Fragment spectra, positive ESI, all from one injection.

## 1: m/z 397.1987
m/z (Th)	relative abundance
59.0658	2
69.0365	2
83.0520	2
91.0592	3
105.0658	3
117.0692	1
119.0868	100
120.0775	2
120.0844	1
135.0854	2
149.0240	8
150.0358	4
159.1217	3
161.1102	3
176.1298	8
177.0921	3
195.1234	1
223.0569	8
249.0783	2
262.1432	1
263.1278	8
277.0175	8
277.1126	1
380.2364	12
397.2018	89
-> The ion is C24H29O5+. This scan alone may not settle the call. Estimated probability 0.96. RT = 0.7 min.
Peak formulas, by exact mass: 119.0868 C9H11+; 149.0240 C8H5O3+; 263.1278 C15H19O4+ loss of C9H10O; 397.2018 C24H29O5+ (precursor)

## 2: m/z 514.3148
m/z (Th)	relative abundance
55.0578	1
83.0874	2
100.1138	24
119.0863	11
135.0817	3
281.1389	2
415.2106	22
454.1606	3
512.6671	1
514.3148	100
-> By mass alone: 135.0817 C9H11O+, 119.0863 C9H11+. Formula: undetermined. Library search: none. RT = 0.8 min

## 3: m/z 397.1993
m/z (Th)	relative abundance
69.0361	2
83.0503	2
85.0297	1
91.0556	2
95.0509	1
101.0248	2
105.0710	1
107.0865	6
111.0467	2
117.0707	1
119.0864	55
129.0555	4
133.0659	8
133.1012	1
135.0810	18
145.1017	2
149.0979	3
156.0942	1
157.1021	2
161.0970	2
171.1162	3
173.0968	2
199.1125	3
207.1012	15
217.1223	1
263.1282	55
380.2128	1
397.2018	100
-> The ion is C24H29O5+. Estimated probability 0.94. RT = 1.2 min.
Ranked candidates for C24H30O6 [M+H-H2O]+: Dimethyldibenzylidene sorbitol, Cc1ccc(C2OC3COC(c4ccc(C)c(C)c4)OC3C(C(O)CO)O2)cc1C (0.21); Cc1ccc(C)c(C2OC3COC(c4cc(C)ccc4C)OC3C(C(O)CO)O2)c1 (0.04); something else (0.75)
Peak formulas, by exact mass: 83.0503 C5H7O+; 107.0865 C8H11+; 119.0864 C9H11+; 129.0555 C6H9O3+; 133.0659 C9H9O+; 135.0810 C9H11O+; 145.1017 C11H13+; 171.1162 C13H15+; 199.1125 C14H15O+ loss of C10H14O4; 207.1012 C12H15O3+ loss of C12H14O2; 263.1282 C15H19O4+ loss of C9H10O; 397.2018 C24H29O5+ (precursor)

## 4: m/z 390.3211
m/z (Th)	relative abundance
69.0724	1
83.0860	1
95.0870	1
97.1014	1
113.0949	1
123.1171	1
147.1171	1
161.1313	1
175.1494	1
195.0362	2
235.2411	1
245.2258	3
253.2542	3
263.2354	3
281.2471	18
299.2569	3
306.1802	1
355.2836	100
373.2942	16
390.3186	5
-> Ion C21H44NO5+, likely [M+NH4]+ of C21H40O5; structure open. Likely class: Glycerolipids. Estimated probability 0.99. RT = 1.3 min.
Peak formulas, by exact mass: 281.2471 C18H33O2+ loss of C3H11NO3; 355.2836 C21H39O4+ loss of H2O + NH3; 373.2942 C21H41O5+ loss of NH3; 390.3186 C21H44NO5+ (precursor)

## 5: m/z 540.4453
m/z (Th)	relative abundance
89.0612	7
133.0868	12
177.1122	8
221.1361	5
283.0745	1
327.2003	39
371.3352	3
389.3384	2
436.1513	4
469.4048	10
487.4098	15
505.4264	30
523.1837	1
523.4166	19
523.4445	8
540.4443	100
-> Tentative composition C28H62NO8+. This scan alone may not settle the call. RT = 2.2 min

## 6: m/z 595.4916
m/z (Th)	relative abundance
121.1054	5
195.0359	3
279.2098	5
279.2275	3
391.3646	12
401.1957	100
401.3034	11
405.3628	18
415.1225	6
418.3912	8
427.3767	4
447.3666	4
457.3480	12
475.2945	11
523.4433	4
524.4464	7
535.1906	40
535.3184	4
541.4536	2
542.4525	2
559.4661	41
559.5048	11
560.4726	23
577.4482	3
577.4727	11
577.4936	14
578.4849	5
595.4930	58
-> The ion is C36H67O6+. This scan alone may not settle the call. RT = 2.3 min

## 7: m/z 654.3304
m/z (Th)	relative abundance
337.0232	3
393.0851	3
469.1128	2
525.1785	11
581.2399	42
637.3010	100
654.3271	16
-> Tentative composition C33H54NO8P2+. RT = 2.8 min

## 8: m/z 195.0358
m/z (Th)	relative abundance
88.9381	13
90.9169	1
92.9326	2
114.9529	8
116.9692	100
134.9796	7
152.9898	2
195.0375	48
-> Reads as inorganic or metal-containing ion. Estimated probability 0.80. RT = 3.0 min

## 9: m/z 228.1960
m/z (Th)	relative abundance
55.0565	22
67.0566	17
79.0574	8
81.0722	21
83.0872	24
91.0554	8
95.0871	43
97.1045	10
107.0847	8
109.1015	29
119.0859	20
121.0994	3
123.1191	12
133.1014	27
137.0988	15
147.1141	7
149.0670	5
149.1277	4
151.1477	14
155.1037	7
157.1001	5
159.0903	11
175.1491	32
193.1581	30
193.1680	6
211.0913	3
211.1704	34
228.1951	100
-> The ion is C13H26NO2+. RT = 3.1 min

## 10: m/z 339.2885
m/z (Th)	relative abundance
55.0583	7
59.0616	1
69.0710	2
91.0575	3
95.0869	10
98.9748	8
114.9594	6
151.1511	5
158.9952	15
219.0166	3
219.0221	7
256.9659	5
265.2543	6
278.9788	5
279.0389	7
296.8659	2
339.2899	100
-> The ion is C21H39O3+. This scan alone may not settle the call. RT = 3.2 min

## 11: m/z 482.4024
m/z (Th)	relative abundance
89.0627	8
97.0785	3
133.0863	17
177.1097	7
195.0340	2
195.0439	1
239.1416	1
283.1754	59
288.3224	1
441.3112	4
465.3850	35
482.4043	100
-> Ion C25H56NO7+, likely [M+NH4]+ of C25H52O7; structure open. This scan alone may not settle the call. Estimated probability 0.89. RT = 3.2 min.
Ranked candidates for C25H52O7 [M+NH4]+: CCCCCCCCCCCCCOCCOCCOCCOCCOCCOCCO (0.21); CCCCCCCCCCCC(C)OCCOCCOCCOCCOCCOCCO (in silico) (0.07); something else (0.72)
Peak formulas, by exact mass: 283.1754 C12H27O7+ loss of C13H29N; 482.4043 C25H56NO7+ (precursor)

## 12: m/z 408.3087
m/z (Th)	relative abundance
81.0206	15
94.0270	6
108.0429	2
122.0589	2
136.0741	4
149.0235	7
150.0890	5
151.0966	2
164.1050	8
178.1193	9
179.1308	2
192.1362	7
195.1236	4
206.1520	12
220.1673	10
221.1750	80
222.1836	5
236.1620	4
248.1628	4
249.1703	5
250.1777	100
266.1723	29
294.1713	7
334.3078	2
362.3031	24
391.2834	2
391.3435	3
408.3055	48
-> Tentative composition C22H43NNaO4+. This ion alone may not settle the call. Estimated probability 0.56. RT = 3.4 min.
Peak formulas, by exact mass: 81.0206 C4H3NO+•; 94.0270 C3H5NNaO+; 150.0890 C7H13NNaO+; 164.1050 C8H15NNaO+; 178.1193 C9H17NNaO+; 192.1362 C10H19NNaO+; 206.1520 C11H21NNaO+; 220.1673 C12H23NNaO+ loss of C10H20O3; 221.1750 C11H25O4+ loss of C11H18NNa; 222.1836 C12H25NNaO+ loss of C10H18O3; 248.1628 C13H23NNaO2+ loss of C9H20O2; 250.1777 C13H25NNaO2+ loss of C9H18O2; 266.1723 C13H25NNaO3+ loss of C9H18O; 362.3031 C21H41NNaO2+ loss of CH2O2; 408.3055 C22H43NNaO4+ (precursor)

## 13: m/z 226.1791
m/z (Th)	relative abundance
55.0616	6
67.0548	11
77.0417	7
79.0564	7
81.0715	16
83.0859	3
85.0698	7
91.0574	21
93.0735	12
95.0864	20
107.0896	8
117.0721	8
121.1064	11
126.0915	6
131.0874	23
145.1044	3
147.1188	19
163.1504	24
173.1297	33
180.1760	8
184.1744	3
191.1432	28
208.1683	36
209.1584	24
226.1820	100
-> Ion C13H24NO2+, likely [M+H]+ of C13H23NO2; structure open. RT = 3.4 min

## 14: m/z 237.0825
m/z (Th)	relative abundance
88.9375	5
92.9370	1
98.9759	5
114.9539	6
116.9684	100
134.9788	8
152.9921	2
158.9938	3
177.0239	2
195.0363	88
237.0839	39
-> Likely calcium adduct ion: CaC8H21O3S+. Estimated probability 0.93. RT = 3.4 min

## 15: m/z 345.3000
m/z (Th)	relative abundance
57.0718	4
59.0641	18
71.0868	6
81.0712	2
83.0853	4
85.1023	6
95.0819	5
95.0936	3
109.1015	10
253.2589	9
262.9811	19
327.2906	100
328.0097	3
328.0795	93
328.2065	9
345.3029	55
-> Tentative composition C20H41O4+. This scan alone may not settle the call. RT = 3.4 min

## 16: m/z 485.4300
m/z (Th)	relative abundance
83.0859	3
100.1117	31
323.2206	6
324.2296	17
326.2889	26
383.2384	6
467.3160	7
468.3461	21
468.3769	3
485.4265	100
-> By mass alone: 100.1117 C6H14N+, 83.0859 C6H11+. Formula: undetermined. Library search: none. RT = 3.4 min

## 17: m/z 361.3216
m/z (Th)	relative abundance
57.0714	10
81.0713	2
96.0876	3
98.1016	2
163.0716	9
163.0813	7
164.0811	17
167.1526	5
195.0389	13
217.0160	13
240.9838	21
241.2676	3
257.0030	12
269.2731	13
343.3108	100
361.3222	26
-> Tentative composition C21H43O4+. What was isolated is the M+2 isotope of that ion. RT = 3.7 min

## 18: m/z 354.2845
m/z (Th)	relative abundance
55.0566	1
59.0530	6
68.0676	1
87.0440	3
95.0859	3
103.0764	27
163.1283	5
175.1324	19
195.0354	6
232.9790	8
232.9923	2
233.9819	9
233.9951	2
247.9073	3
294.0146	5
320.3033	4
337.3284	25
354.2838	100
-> Tentative composition C17H40NO6+. This scan alone may not settle the call. RT = 4.2 min

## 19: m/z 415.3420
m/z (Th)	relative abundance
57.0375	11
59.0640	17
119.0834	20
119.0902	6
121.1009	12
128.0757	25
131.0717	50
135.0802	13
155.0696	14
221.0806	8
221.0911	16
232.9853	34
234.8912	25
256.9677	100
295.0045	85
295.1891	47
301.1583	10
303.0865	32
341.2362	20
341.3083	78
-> Tentative composition C24H47O5+. This scan alone may not settle the call. RT = 4.3 min

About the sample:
Species: Homo sapiens
Study design: Fasted plasma from bipolar disorder patients and healthy controls was profiled by lipidomics after a 7-day diet journaling period. The aim is to find differences in lipid concentrations between bipolar and control subjects while correcting for diet, age, gender and medication.
Sample metadata: method: positive mode QTOF; material: fasted plasma; clinical group: bipolar disorder (type I)
Study: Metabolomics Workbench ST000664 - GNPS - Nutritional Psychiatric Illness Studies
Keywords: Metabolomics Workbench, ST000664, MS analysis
